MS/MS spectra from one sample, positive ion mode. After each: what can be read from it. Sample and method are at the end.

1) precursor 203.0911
111.0443,"999" <C6H7O2+ (C3H8O3 lost)>
101.0601,"731" <C5H9O2+ (C4H6O3 lost)>
129.0547,"680" <C6H9O3+ (C3H6O2 lost)>
188.0704,"606"
203.0910,"596" <precursor>
146.0599,"391"
83.0497,"288" <C5H7O+ (C4H8O4 lost)>
147.0650,"215" <C6H11O4+ (C3H4O lost)>
112.0476,"82"
123.0805,"72" <C8H11O+ (CH4O4 lost)>
144.0807,"65"
157.0858,"57" <C8H13O3+ (CH2O2 lost)>
130.0578,"54"
102.0634,"50"
159.0914,"42"
142.0862,"40"
118.0652,"37"
139.0753,"35"
What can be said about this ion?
Best ion formula, uncertain: C9H15O5+. (p = 0.62). RT 1.2 min.

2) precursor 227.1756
227.1752,"999" <precursor>
114.0916,"236" <C6H12NO+ (C6H11NO lost)>
209.1650,"222" <C12H21N2O+ (H2O lost)>
96.0812,"185" <C6H10N+ (C6H13NO2 lost)>
113.1076,"44" <C6H13N2+ (C6H10O2 lost)>
116.0708,"40" <C5H10NO2+ (C7H13N lost)>
210.1682,"32"
183.1134,"32" <C9H15N2O2+ (C3H8 lost)>
123.0806,"27" <C8H11O+ (C4H12N2O lost)>
86.0970,"26" <C5H12N+ (C7H11NO2 lost)>
84.0449,"25" <C4H6NO+ (C8H17NO lost)>
151.0753,"23"
109.0651,"23" <C7H9O+ (C5H14N2O lost)>
115.0948,"21"
118.0864,"21" <C5H12NO2+ (C7H11N lost)>
79.0548,"20" <C6H7+ (C6H16N2O2 lost)>
169.0878,"20"
99.0443,"20" <C5H7O2+ (C7H16N2 lost)>
What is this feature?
Ion formula C12H23N2O2+; adduct and structure open. This scan alone may not settle the call. (p = 0.97). RT 1.2 min.

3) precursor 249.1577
249.1572,"999" <precursor>
116.1071,"166" <C6H14NO+ (C6H8NNaO lost)>
98.0968,"89" <C6H12N+ (C6H10NNaO2 lost)>
183.0129,"59"
136.0738,"40" <C6H11NNaO+ (C6H11NO lost)>
86.0612,"32"
81.0713,"31"
191.0720,"29"
123.0816,"28" <C8H11O+ (C4H11N2NaO lost)>
232.1368,"28"
109.0660,"28"
129.0924,"25"
99.0453,"24"
120.0823,"24"
227.0253,"23"
107.0865,"21" <C8H11+ (C4H11N2NaO2 lost)>
137.0609,"14" <C8H9O2+ (C4H13N2Na lost)>
95.0501,"14" <C6H7O+ (C6H15N2NaO lost)>
What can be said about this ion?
Best ion formula, uncertain: C12H22N2NaO2+. This scan alone may not settle the call. (p = 0.88). RT 1.2 min.
Chance of each structure for C6H11NO [2M+Na]+: 0.08 N-Formylpiperidine, O=CN1CCCCC1; 0.03 3-(2-methylpropyl)aziridin-2-one, CC(C)CC1NC1=O; 0.89 something else

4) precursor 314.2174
87.0446,"999" <C4H7O2+>
219.1225,"193" <C10H19O5+ (C3H13NO2 lost)>
175.0966,"178"
131.0704,"148" <C6H11O3+ (C7H21NO4 lost)>
149.0598,"123" <C9H9O2+ (C4H23NO5 lost)>
216.1229,"103" <C10H18NO4+ (C3H14O3 lost)>
89.0602,"96" <C4H9O2+>
237.1331,"84" <C10H21O6+ (C3H11NO lost)>
114.0917,"58" <C6H12NO+>
101.0604,"53" <C5H9O2+>
263.1494,"47"
133.0858,"44"
218.9951,"39"
220.1295,"34"
275.0255,"26"
95.0504,"26"
116.0720,"23"
176.0942,"23"
Annotation?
Best ion formula, uncertain: C13H32NO7+. This ion alone may not settle the call. (p = 0.60). RT 1.2 min.

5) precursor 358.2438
313.1852,"999" <C13H29O8+ (C2H7N lost)>
89.0602,"696" <C4H9O2+>
101.0602,"613" <C5H9O2+>
133.0862,"550"
145.0860,"363" <C7H13O3+>
102.0919,"284"
314.1912,"223"
151.0963,"168" <C6H15O4+>
85.0298,"157"
207.1254,"150"
163.0984,"124"
114.0931,"105"
195.1247,"105"
86.0978,"101"
127.0405,"96"
145.0510,"86"
107.0710,"67" <C4H11O3+>
87.0452,"43"
Identity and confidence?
Best ion formula, uncertain: C15H36NO8+. This scan alone may not settle the call. (p = 0.79). RT 1.2 min.

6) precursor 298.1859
87.0446,"999" <C4H7O2+>
253.1281,"808" <C10H21O7+ (C2H7N lost)>
133.0860,"521"
89.0602,"504" <C4H9O2+>
103.0393,"483" <C4H7O3+ (C8H21NO4 lost)>
207.1228,"347" <C9H19O5+ (C3H9NO2 lost)>
131.0703,"301" <C6H11O3+ (C6H17NO4 lost)>
235.1176,"201" <C10H19O6+ (C2H9NO lost)>
121.0860,"185" <C5H13O3+ (C7H15NO4 lost)>
175.0970,"116"
283.1750,"113"
219.1220,"113"
254.1316,"99"
147.0669,"98"
177.1140,"85"
86.0977,"67"
237.1360,"63"
208.1291,"60"
What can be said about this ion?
Ion C12H28NO7+, likely [M+NH4]+ of C12H24O7; structure open. (p = 0.79). RT 1.2 min.

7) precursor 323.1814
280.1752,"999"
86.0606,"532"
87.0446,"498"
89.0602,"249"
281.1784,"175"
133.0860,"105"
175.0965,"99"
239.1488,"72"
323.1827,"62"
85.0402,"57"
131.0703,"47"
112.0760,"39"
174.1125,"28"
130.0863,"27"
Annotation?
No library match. Candidate ion formulas, none certain: C13H27N2O7+ (score 0.29, explains 85%). Mass differences fit HNCO to 280.1752. Fragments with one fitting formula: 89.0602 C4H9O2+, 87.0446 C4H7O2+, 86.0606 C4H8NO+, 85.0402 C3H5N2O+. Often a marker: 89.0602 (polyethylene glycol unit); isomers are possible. RT 1.2 min.

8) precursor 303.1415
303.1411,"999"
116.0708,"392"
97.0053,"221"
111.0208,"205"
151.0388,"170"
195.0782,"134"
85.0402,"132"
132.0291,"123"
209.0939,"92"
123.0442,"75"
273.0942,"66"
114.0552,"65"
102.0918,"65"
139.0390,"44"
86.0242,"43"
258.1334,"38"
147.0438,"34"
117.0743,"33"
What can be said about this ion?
Best ion formula, uncertain: C12H24NaO7+. This ion alone may not settle the call. RT 1.2 min.

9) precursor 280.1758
86.0606,"999" <C4H8NO+ (C8H18O5 lost)>
87.0446,"761" <C4H7O2+ (C8H19NO4 lost)>
280.1763,"749" <precursor>
89.0602,"282" <C4H9O2+ (C8H17NO4 lost)>
120.0809,"91" <C8H10N+ (C4H16O6 lost)>
112.0760,"84" <C6H10NO+ (C6H16O5 lost)>
175.0972,"82" <C8H15O4+ (C4H11NO2 lost)>
131.0701,"81" <C6H11O3+ (C6H15NO3 lost)>
236.1526,"75"
245.1010,"65"
149.0233,"64"
133.0859,"57"
88.0398,"56" <C3H6NO2+ (C9H20O4 lost)>
263.1065,"53"
87.0648,"49"
153.0565,"47"
130.0880,"45"
176.0728,"43"
Best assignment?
Best ion formula, uncertain: C12H26NO6+. This ion alone may not settle the call. (p = 0.78). RT 1.2 min.

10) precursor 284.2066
239.1488,"999" <C10H23O6+ (C2H7N lost)>
89.0602,"603" <C4H9O2+ (C8H21NO4 lost)>
133.0860,"549"
87.0446,"382" <C4H7O2+ (C8H23NO4 lost)>
240.1520,"155"
103.0394,"103" <C4H7O3+ (C8H23NO3 lost)>
219.1226,"93"
177.1122,"84"
131.0703,"70" <C6H11O3+ (C6H19NO3 lost)>
221.1014,"46"
151.0965,"44" <C6H15O4+ (C6H15NO2 lost)>
195.1227,"39"
134.0892,"38"
237.1332,"38"
90.0635,"32"
103.0756,"31"
268.1158,"28"
240.1233,"25"
Which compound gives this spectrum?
Tentatively 3,6,9,12,15-Pentaoxaheptadecan-1-ol, CCOCCOCCOCCOCCOCCO (C12H26O6, [M+NH4]+). Likely class: Organooxygen compounds. (p = 0.52). RT 1.3 min.
Chance of each structure for C12H26O6 [M+NH4]+: 0.52 3,6,9,12,15-Pentaoxaheptadecan-1-ol, CCOCCOCCOCCOCCOCCO; 0.48 something else

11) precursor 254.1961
89.0602,"999" <C4H9O2+ (C7H19NO3 lost)>
239.1489,"803"
133.0860,"759"
209.1384,"342" <C9H21O5+ (C2H7N lost)>
87.0446,"257" <C4H7O2+ (C7H21NO3 lost)>
103.0758,"150" <C5H11O2+ (C6H17NO3 lost)>
177.1123,"112" <C8H17O4+ (C3H11NO lost)>
99.0445,"104" <C5H7O2+ (C6H21NO3 lost)>
95.0506,"87"
151.0984,"83"
114.0928,"74"
135.0819,"72"
125.0611,"66"
93.0713,"63"
123.0819,"62"
254.2000,"60"
97.0662,"60"
237.1282,"60"
Best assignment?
Best ion formula, uncertain: C11H28NO5+. (p = 0.62). RT 1.3 min.

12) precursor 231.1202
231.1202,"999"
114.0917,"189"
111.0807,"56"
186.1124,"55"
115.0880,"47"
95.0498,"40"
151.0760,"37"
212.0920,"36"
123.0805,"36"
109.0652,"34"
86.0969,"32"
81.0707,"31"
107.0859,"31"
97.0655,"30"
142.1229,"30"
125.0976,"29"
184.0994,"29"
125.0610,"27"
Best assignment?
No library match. No confident formula. Fragments with one fitting formula: 114.0917 C6H12NO+, 107.0859 C8H11+, 86.0969 C5H12N+, 81.0707 C6H9+. Often a marker: 86.0969 (leucine or isoleucine immonium); isomers are possible. RT 1.3 min.

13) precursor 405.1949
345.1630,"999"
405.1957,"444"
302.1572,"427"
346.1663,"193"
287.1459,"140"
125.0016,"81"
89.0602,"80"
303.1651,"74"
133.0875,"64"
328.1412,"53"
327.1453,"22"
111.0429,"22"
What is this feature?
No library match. Candidate ion formulas, none certain: C20H29N4O3S+ (score 0.17, explains 73%). Fragments with one fitting formula: 89.0602 C4H9O2+. RT 1.3 min.

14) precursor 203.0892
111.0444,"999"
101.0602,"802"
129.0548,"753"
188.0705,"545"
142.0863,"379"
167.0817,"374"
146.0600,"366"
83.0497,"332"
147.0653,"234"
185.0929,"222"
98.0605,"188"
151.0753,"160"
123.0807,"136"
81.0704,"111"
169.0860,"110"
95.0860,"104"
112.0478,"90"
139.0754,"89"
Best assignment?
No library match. No confident formula. Fragments with one fitting formula: 129.0548 C6H9O3+, 98.0605 C5H8NO+. RT 1.3 min.

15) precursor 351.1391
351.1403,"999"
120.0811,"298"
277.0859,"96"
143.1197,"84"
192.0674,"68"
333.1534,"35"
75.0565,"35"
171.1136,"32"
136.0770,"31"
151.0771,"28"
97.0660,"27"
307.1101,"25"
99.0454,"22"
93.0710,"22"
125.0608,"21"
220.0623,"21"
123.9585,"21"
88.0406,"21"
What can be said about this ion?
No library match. No confident formula. Fragments with one fitting formula: 120.0811 C8H10N+. Often a marker: 120.0811 (phenylalanine immonium); isomers are possible. RT 1.3 min.

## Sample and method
Listed for the study as a whole: Homo sapiens, environmental samples
Mass spectrometer: Orbitrap (Q-Exactive)
Study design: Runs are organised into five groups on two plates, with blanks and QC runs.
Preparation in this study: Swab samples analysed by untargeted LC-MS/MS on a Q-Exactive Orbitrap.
Material: swab
Accession: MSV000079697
